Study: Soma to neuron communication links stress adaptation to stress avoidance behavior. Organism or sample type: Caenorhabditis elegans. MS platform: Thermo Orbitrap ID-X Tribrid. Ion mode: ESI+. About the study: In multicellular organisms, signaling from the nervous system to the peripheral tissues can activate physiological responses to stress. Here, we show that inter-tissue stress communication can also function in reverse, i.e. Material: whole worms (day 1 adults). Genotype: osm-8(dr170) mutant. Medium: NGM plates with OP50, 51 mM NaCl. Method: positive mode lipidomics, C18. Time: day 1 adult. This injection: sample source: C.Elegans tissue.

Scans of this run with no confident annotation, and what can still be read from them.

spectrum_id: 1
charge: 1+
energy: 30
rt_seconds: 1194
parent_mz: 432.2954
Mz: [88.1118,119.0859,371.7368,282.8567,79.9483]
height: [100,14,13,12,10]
ion: ["C5H14N+","C9H11+",null,null,null]
Result: Ion formula probably C22H42NO7+. A better scan would help confirm this. The spectrum may be mixed.

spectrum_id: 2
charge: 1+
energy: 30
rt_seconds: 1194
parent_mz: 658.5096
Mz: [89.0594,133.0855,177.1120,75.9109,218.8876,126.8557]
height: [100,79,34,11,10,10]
ion: ["C4H9O2+","C6H13O3+","C8H17O4+",null,null,null]
Result: Likely formula C33H68O11 ([M+NH4]+, ion C33H72NO11+). Class: Organooxygen compounds.
Possible structures for C33H68O11 [M+NH4]+ (probability): 23% C13-Alcohol-10-ethoxylate, CCCCCCCCCCCCCOCCOCCOCCOCCOCCOCCOCCOCCOCCOCCO; 20% CCCCCCCCCCCC(C)OCCOCCOCCOCCOCCOCCOCCOCCOCCOCCO; 5% CC(C)CCCCCCCCCCOCCOCCOCCOCCOCCOCCOCCOCCOCCOCCO; 52% not listed

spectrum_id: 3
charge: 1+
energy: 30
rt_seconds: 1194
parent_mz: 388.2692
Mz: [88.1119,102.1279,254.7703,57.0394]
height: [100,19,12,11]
ion: ["C5H14N+","C6H16N+",null,null]
Result: Ion formula probably C20H38NO6+. A better scan would help confirm this. The spectrum may be mixed.

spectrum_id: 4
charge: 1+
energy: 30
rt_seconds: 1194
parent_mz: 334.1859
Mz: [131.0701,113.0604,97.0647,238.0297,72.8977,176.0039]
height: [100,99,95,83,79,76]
ion: ["C6H11O3+","C6H9O2+","C6H9O+",null,null,null]
Result: Ion formula probably C15H28NO7+. A better scan would help confirm this.

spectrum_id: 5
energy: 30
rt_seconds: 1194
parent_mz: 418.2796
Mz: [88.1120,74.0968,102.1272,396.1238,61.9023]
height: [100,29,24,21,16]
ion: ["C5H14N+","C4H12N+","C6H16N+",null,null]
Result: Ion formula probably C21H40NO7+. A better scan would help confirm this.

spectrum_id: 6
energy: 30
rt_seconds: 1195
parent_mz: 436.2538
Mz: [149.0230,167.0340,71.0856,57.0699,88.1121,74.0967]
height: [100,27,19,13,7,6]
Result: Low-mass fragments fit 88.1121 C5H14N+, 74.0967 C4H12N+, 71.0856 C5H11+, 57.0699 C4H9+. No formula scored well. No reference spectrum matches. The spectrum may be mixed.

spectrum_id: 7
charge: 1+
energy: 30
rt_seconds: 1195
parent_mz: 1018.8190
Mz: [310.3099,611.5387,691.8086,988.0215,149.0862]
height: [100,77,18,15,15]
ion: ["C20H40NO+","C41H71O3+",null,null,null]
Result: Likely formula C61H112NO8P ([M+H]+, ion C61H113NO8P+).
Possible structures for C61H112NO8P [M+H]+ (probability): 18% CCC=CCC=CCC=CCC=CCC=CCCCCCCCCCCCCCCCCCCCCCC(=O)OCC(O)COP(=O)(O)OCCNC(=O)CCCCCCCCCCCCCCCCC; 10% CCCCCC=CCC=CCC=CCC=CCC=CCCCCCCCCCCCCCCCCCCC(=O)OCC(O)COP(=O)(O)OCCNC(=O)CCCCCCCCCCCCCCCCC; 4% CCCCC=CCCCCCCCCCCC=COCC(COP(=O)(O)OCCNC(=O)CCCCCCCCCCCCCCCCC)OC(=O)CCCCCCC=CCC=CCC=CCCCCC; 4% CCCCCC=CCC=CCC=CCC=CCCCCCC(=O)OC(COC=CCCCCCCCCCCCCCC)COP(=O)(O)OCCNC(=O)CCCCCCCCCCCCCCCCC; 3% CCCCCC=CCC=CCC=CCC=CCCCCCCCC(=O)OC(COC=CCCCCCCCCCCCC)COP(=O)(O)OCCNC(=O)CCCCCCCCCCCCCCCCC; 61% not listed

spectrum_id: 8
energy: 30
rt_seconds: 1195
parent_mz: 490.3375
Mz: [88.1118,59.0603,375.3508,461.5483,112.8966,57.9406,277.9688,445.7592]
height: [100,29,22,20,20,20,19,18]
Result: Low-mass fragments fit 88.1118 C5H14N+, 59.0603 C2H7N2+. No formula scored well. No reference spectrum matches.

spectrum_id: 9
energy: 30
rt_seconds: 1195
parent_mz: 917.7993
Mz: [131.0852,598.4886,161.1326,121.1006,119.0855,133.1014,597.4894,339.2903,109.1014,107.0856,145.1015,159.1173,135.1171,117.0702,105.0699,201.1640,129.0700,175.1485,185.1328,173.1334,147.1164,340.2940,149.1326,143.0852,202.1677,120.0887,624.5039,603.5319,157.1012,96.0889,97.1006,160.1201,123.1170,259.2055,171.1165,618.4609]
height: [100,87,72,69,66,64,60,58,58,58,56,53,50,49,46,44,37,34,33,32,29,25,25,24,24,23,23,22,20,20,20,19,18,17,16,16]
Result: Tentatively CCCCCCCCCCCCCCCCCCCCCC(=O)OCC1OC(OC2CCC3(C)C(=CCC4C3CCC3(C)C(C(C)CCC(CC)C(C)C)CCC43)C2)C(O)C(O)C1O or a related isomer (C57H102O7, [M+NH4]+). The selected precursor is its M+1 isotope peak. The spectrum may be mixed.

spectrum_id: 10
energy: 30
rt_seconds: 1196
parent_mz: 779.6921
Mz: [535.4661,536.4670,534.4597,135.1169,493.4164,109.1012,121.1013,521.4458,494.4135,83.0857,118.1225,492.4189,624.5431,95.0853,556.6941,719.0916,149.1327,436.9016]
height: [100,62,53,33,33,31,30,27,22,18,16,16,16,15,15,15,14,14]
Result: Ion formula probably C48H92NO6+. The selected precursor is its M+1 isotope peak.

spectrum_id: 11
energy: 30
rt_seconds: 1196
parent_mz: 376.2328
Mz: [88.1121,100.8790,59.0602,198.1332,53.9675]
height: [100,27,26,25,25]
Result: Ion formula probably C18H34NO7+. A better scan would help confirm this. Much of the strong signal is not assigned to this ion.

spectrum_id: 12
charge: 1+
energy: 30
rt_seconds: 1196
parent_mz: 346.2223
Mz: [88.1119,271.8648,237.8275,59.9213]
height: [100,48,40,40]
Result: Ion formula probably C17H32NO6+. A better scan would help confirm this. Much of the strong signal is not assigned to this ion.

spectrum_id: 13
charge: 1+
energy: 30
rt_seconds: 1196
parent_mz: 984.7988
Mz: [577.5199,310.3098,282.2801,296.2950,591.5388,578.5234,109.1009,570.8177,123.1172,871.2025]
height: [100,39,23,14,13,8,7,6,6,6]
ion: [null,"C20H40NO+",null,"C19H38NO+",null,null,"C8H13+",null,"C9H15+",null]
Result: Tentatively CCCCCCCCC=CCCCCCCCCCCCCCC(=O)OC(COC(=O)CCCCCCCCC)COP(=O)(O)OCCNC(=O)CCCCCCCCCCCCCCCCC or a related isomer (C57H110NO9P, [M+H]+). Class: Glycerophospholipids.
Possible structures for C57H110NO9P [M+H]+ (probability): 30% CCCCCCCCC=CCCCCCCCC(=O)OC(COC(=O)CCCCCCCCCCCCCCC)COP(=O)(O)OCCNC(=O)CCCCCCCCCCCCCCCCC; 17% CCCCCCC=CCCCCCCCCCC(=O)OCC(COP(=O)(O)OCCNC(=O)CCCCCCCCCCCCCCCCC)OC(=O)CCCCCCCCCCCCCCC; 4% CCCCCCCCC=CCCCCCCCCCCCCCCCC(=O)OC(COC(=O)CCCCCCC)COP(=O)(O)OCCNC(=O)CCCCCCCCCCCCCCCCC; 4% CCCCCCCCC=CCCCCCCCCCCCCCC(=O)OC(COC(=O)CCCCCCCCC)COP(=O)(O)OCCNC(=O)CCCCCCCCCCCCCCCCC; 45% not listed

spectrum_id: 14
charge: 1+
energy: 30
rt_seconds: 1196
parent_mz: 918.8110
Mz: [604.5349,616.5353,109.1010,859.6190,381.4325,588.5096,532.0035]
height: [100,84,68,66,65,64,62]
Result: Ion formula probably C57H108NO7+. A better scan would help confirm this. The spectrum may be mixed.

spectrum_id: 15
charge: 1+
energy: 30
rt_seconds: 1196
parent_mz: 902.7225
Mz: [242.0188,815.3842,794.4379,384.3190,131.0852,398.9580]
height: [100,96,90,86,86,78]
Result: Ion formula probably C58H96NO6+. A better scan would help confirm this. Much of the strong signal is not assigned to this ion. The spectrum may be mixed.

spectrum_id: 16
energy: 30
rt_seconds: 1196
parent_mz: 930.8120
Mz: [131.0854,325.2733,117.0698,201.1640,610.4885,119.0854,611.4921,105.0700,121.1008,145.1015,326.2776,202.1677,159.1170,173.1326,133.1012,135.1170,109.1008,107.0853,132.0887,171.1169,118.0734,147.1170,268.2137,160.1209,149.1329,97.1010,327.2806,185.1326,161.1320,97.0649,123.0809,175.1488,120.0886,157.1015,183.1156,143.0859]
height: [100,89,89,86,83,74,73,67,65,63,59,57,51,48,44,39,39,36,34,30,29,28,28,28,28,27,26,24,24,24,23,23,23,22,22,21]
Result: Low-mass fragments fit 173.1326 C13H17+, 171.1169 C13H15+, 161.1320 C12H17+, 159.1170 C12H15+, 147.1170 C11H15+, 135.1170 C10H15+, 133.1012 C10H13+, 131.0854 C10H11+, 121.1008 C9H13+, 119.0854 C9H11+, 117.0698 C9H9+, 109.1008 C8H13+, 107.0853 C8H11+, 105.0700 C8H9+, 97.1010 C7H13+, 97.0649 C6H9O+. No formula scored well. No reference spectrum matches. The spectrum may be mixed.
